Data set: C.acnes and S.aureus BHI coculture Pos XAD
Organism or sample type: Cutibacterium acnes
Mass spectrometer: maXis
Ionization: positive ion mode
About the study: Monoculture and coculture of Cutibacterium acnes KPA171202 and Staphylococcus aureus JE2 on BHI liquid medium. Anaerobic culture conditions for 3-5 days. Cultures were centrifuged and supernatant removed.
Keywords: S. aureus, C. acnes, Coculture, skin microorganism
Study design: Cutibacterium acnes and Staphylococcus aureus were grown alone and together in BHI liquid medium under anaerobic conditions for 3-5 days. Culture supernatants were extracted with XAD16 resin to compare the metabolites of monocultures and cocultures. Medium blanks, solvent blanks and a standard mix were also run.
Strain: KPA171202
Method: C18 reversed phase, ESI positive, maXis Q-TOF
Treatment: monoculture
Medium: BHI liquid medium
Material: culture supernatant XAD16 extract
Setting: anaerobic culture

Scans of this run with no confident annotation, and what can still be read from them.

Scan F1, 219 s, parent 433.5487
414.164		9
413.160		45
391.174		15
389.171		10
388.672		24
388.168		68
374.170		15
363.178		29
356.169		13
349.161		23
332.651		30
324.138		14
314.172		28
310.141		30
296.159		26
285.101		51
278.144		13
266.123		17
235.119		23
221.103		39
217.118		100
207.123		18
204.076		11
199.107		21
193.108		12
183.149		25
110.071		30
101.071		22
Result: Fragments with one fitting formula: 110.071 C5H8N3+. No formula scored well. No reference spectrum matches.

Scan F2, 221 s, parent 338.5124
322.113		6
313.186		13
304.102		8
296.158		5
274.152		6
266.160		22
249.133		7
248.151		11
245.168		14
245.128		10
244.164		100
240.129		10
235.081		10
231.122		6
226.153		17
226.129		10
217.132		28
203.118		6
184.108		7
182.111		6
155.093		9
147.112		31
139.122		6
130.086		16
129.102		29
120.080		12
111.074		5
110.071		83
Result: Fragments with one fitting formula: 130.086 C6H12NO2+, 129.102 C6H13N2O+, 120.080 C8H10N+, 110.071 C5H8N3+. No formula scored well. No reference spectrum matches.

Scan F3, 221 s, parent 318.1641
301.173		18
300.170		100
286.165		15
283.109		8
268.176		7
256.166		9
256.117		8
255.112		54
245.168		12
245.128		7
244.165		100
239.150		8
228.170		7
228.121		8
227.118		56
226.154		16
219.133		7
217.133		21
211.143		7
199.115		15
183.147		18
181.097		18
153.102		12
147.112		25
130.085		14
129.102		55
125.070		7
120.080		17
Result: Precursor loses C2H2O3 to 244.165. Fragments with one fitting formula: 153.102 C8H13N2O+, 147.112 C6H15N2O2+, 129.102 C6H13N2O+, 125.070 C6H9N2O+, 120.080 C8H10N+. No formula scored well. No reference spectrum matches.

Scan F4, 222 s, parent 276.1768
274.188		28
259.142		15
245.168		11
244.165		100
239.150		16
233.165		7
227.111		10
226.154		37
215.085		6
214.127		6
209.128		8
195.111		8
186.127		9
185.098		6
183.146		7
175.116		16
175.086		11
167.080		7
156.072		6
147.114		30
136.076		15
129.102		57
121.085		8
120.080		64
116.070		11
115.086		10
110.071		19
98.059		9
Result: Fragments with one fitting formula: 120.080 C8H10N+. No formula scored well. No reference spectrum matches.

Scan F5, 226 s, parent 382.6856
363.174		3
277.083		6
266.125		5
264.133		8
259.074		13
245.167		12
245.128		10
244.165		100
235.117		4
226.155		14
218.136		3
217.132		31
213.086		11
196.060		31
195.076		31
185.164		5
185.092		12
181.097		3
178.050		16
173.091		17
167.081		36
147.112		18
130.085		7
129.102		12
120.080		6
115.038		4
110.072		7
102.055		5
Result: Fragments with one fitting formula: 173.091 C7H13N2O3+, 167.081 C8H11N2O2+, 147.112 C6H15N2O2+, 130.085 C6H12NO2+, 129.102 C6H13N2O+, 120.080 C8H10N+. No formula scored well. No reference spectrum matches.

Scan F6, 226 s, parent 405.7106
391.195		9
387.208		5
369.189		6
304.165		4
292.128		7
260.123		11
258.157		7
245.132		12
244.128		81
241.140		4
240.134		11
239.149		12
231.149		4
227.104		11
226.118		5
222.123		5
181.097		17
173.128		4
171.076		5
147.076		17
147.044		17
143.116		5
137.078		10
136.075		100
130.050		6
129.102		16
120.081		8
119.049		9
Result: Fragments with one fitting formula: 171.076 C7H11N2O3+, 147.076 C5H11N2O3+, 136.075 C8H10NO+, 130.050 C5H8NO3+, 129.102 C6H13N2O+, 120.081 C8H10N+. No formula scored well. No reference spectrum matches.

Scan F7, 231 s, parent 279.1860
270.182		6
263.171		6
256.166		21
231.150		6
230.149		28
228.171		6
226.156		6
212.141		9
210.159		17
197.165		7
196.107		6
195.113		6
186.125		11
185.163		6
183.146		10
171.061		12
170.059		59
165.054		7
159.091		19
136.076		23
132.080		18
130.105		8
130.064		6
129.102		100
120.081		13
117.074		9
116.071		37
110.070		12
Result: Fragments with one fitting formula: 159.091 C10H11N2+, 132.080 C9H10N+, 129.102 C6H13N2O+. No formula scored well. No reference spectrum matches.

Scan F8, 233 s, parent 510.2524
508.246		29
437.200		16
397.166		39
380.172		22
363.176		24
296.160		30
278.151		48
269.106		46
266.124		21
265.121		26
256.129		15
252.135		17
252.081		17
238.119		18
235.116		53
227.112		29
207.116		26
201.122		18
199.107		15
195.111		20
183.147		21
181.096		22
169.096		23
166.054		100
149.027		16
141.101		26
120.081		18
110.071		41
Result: Fragments with one fitting formula: 169.096 C8H13N2O2+, 141.101 C7H13N2O+. No formula scored well. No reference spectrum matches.

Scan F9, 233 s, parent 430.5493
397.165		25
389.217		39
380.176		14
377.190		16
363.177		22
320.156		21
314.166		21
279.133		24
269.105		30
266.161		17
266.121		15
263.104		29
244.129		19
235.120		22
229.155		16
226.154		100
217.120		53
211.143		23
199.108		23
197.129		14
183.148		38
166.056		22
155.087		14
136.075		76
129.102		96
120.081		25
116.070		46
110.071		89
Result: Fragments with one fitting formula: 136.075 C8H10NO+, 129.102 C6H13N2O+, 120.081 C8H10N+, 116.070 C5H10NO2+. No formula scored well. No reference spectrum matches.

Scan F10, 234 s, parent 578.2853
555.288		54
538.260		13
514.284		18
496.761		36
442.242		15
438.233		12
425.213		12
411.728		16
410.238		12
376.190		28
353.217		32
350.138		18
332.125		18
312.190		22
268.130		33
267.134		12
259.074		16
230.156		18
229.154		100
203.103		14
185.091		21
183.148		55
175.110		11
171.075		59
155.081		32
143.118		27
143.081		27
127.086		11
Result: Best ion formula, uncertain: C24H44N5O9S+. A better scan would help confirm this.

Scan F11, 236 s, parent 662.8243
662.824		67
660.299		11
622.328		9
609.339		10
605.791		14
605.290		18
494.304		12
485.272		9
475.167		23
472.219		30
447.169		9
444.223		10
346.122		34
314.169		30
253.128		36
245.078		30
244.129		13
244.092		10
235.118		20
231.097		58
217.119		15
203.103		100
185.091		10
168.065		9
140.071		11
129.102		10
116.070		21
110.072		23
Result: Fragments with one fitting formula: 168.065 C8H10NO3+, 129.102 C6H13N2O+, 116.070 C5H10NO2+. No formula scored well. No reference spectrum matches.

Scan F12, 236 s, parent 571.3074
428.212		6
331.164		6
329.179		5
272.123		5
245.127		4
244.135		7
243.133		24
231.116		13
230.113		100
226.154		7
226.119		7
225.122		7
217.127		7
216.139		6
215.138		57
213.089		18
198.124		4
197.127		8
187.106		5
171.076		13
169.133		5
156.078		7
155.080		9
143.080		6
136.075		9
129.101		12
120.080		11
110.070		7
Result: Best ion formula, uncertain: C25H43N6O9+.
Ranked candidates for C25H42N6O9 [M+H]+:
  CCC(C)C(NC(=O)C(N)CCC(=O)O)C(=O)NC(C(=O)N1CCCC1C(=O)NC(CC(N)=O)C(=O)O)C(C)C 0.29
  other 0.71

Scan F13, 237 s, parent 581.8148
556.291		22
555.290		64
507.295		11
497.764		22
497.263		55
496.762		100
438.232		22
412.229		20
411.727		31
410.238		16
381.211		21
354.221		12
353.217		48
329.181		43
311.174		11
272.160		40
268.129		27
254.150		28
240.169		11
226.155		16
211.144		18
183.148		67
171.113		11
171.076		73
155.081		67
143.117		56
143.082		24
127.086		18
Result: Fragments with one fitting formula: 171.076 C7H11N2O3+, 155.081 C7H11N2O2+, 143.117 C7H15N2O+, 127.086 C6H11N2O+. No formula scored well. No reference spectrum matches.

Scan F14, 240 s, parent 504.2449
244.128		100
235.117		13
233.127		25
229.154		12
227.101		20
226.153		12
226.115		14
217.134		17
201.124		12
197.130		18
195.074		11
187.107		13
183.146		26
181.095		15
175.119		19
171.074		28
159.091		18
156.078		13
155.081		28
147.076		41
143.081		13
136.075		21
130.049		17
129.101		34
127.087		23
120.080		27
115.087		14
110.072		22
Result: Fragments with one fitting formula: 159.091 C10H11N2+, 155.081 C7H11N2O2+, 143.081 C6H11N2O2+, 136.075 C8H10NO+, 130.049 C5H8NO3+, 120.080 C8H10N+. No formula scored well. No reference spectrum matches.

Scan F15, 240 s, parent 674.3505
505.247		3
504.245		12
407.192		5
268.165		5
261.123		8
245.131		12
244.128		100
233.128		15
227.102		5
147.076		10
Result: Tentatively CC(N)C(=O)NC(C(=O)N1CCCC1C(=O)NC(Cc1ccc(O)cc1)C(=O)N1CCCC1C(=O)NC(CCC(N)=O)C(=O)O)C(C)C or a related isomer (C32H47N7O9, [M+H]+).
Ranked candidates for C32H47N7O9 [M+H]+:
  CC(N)C(=O)NC(C(=O)N1CCCC1C(=O)NC(Cc1ccc(O)cc1)C(=O)N1CCCC1C(=O)NC(CCC(N)=O)C(=O)O)C(C)C 0.51
  other 0.49

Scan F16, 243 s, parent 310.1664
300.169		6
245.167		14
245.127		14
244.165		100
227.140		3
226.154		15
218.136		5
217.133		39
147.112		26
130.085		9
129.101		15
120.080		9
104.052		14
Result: Fragments with one fitting formula: 130.085 C6H12NO2+, 129.101 C6H13N2O+, 120.080 C8H10N+. No formula scored well. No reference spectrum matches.

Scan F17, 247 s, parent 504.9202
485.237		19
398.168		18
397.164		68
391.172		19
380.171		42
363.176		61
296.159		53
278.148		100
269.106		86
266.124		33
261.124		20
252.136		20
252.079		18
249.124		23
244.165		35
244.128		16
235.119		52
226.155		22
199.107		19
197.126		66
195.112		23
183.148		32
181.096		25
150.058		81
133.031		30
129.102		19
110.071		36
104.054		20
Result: No formula scored well. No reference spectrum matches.

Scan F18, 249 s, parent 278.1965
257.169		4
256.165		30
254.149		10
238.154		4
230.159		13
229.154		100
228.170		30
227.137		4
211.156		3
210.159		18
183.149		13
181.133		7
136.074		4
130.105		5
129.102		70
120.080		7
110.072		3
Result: Fragments with one fitting formula: 129.102 C6H13N2O+. No formula scored well. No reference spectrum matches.

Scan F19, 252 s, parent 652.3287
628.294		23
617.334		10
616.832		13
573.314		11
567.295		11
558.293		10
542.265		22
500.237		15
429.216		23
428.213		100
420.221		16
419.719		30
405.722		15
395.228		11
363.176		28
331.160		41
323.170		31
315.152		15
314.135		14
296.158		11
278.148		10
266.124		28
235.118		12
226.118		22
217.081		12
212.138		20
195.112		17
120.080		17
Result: Fragments with one fitting formula: 120.080 C8H10N+. No formula scored well. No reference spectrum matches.
